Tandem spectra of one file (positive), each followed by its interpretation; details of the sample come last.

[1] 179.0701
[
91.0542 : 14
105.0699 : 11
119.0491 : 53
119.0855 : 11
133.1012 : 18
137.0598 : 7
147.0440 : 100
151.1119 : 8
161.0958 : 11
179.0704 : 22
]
[M+H]+ of C10H10O3; a weak lead is Methyl 4-hydroxycinnamate, COC(=O)C=Cc1ccc(O)cc1 or something close to it. (p = 0.53). Retention time: 117 s.
Structure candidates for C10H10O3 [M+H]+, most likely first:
- Methyl 4-hydroxycinnamate, COC(=O)C=Cc1ccc(O)cc1, p=39%
- Coniferyl aldehyde, COc1cc(C=CC=O)ccc1O, p=7%
- not listed, p=54%
Annotated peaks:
- 91.0542 C7H7+
- 105.0699 C8H9+
- 119.0491 C8H7O+
- 137.0598 C8H9O2+
- 147.0440 C9H7O2+
- 179.0704 C10H11O3+ (precursor)

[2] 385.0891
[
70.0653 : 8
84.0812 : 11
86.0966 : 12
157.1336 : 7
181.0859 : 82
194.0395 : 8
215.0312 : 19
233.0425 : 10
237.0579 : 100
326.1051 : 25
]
Small ions: 157.1336 C8H17N2O+, 86.0966 C5H12N+, 84.0812 C5H10N+, 70.0653 C4H8N+. Retention time: 118 s.

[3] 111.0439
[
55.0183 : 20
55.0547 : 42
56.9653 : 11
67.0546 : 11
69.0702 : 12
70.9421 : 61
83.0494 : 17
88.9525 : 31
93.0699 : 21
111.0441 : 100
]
Likely formula C6H6O2 ([M+H]+, ion C6H7O2+). Retention time: 119 s.

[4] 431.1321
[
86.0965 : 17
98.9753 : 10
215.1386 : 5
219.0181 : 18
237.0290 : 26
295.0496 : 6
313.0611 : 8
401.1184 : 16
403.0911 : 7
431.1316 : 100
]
Small ions: 86.0965 C5H12N+. Often a marker: 86.0965 (leucine or isoleucine immonium); isomers are possible. Retention time: 120 s.

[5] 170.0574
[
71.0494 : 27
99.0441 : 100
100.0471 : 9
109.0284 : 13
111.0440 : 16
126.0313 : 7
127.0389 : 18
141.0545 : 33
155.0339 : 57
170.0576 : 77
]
Small ions: 155.0339 C7H7O4+, 141.0545 C7H9O3+, 127.0389 C6H7O3+, 111.0440 C6H7O2+, 109.0284 C6H5O2+, 99.0441 C5H7O2+, 71.0494 C4H7O+. Retention time: 121 s.

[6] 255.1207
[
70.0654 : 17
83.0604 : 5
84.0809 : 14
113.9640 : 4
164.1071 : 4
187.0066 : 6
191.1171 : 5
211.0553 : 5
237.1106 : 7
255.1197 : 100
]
Neutral losses: H2O to 237.1106. Small ions: 164.1071 C10H14NO+, 84.0809 C5H10N+, 83.0604 C4H7N2+, 70.0654 C4H8N+. Often a marker: 84.0809 (lysine or pipecolate immonium), 70.0654 (proline immonium); isomers are possible. Retention time: 121 s.

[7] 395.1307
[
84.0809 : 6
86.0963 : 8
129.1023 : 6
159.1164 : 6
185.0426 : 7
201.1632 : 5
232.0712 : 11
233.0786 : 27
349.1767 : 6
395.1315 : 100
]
Neutral losses: C6H10O5 to 233.0786. Small ions: 159.1164 C12H15+, 129.1023 C6H13N2O+, 86.0963 C5H12N+, 84.0809 C5H10N+. Often a marker: 86.0963 (leucine or isoleucine immonium), 84.0809 (lysine or pipecolate immonium); isomers are possible. Formula candidates: C15H19N6O7+, score 0.24. Retention time: 123 s.

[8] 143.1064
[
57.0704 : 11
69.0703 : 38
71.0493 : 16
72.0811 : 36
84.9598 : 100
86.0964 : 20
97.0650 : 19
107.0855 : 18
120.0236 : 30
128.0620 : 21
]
Neutral losses: 2 H2O to 107.0855, C2H6O to 97.0650. Small ions: 97.0650 C6H9O+, 86.0964 C5H12N+, 72.0811 C4H10N+, 71.0493 C4H7O+, 69.0703 C5H9+, 57.0704 C4H9+. Often a marker: 86.0964 (leucine or isoleucine immonium); isomers are possible. Retention time: 124 s.

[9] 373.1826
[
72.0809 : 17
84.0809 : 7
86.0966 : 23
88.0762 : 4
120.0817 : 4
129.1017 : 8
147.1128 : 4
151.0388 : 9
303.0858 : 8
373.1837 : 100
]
Small ions: 147.1128 C6H15N2O2+, 88.0762 C4H10NO+, 86.0966 C5H12N+, 84.0809 C5H10N+, 72.0809 C4H10N+. Often a marker: 86.0966 (leucine or isoleucine immonium), 84.0809 (lysine or pipecolate immonium); isomers are possible. Retention time: 124 s.

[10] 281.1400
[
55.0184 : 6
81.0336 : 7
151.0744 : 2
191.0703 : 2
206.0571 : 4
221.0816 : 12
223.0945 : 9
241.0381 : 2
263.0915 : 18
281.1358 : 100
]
Small ions: 81.0336 C5H5O+, 55.0184 C3H3O+. Retention time: 125 s.

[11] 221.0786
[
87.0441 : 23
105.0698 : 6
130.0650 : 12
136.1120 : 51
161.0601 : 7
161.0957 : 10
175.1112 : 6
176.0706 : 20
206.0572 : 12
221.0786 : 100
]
Ion formula probably C10H14NaO4+. This spectrum alone may not be enough to confirm it. Retention time: 125 s.

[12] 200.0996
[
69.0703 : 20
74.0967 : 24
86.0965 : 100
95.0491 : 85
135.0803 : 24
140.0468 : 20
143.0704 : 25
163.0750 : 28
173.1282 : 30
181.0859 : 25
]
Small ions: 74.0967 C4H12N+. Retention time: 125 s.

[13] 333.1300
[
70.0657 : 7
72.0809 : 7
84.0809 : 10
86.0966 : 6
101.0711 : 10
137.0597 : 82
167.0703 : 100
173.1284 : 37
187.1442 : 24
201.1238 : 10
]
Possibly a dimer of the ion at 167.0703. Small ions: 173.1284 C8H17N2O2+, 101.0711 C4H9N2O+, 86.0966 C5H12N+, 84.0809 C5H10N+, 72.0809 C4H10N+, 70.0657 C4H8N+. Formula candidates: C14H25N2O3S2+, score 0.37; C14H17N6O4+, score 0.31; C13H21N2O8+, score 0.13. Retention time: 125 s.

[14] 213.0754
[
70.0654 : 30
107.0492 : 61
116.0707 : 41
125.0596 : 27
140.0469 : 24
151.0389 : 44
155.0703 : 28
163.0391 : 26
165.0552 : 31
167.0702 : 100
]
Neutral losses: CH2O2 to 167.0702. Small ions: 155.0703 C8H11O3+, 125.0596 C7H9O2+, 107.0492 C7H7O+, 70.0654 C4H8N+. Often a marker: 70.0654 (proline immonium); isomers are possible. Retention time: 126 s.

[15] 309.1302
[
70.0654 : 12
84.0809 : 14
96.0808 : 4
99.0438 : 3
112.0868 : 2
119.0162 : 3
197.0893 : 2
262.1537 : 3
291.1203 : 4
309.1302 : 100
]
Neutral losses: H2O to 291.1203. Formula candidates: C12H17N6O4+, score 0.88. The first would be C12H16N6O4 as [M+H]+. If C12H17N6O4+: peaks explained: 291.1203 C12H15N6O3+, 112.0868 C5H10N3+, 99.0438 C5H7O2+, 96.0808 C6H10N+, 84.0809 C5H10N+, 70.0654 C4H8N+. Retention time: 127 s.

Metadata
Organism or sample type: Homo sapiens
Acquired on: Q Exactive
Time: visit 1
Treatment: sleep restriction/sleep loss
Material: stool
Extract: ethanol-water (9:1)
Method: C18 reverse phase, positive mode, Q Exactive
Study: ONR Primary - Stool
Keywords: metabolomics, GNPS, Humans, Sleep
Repository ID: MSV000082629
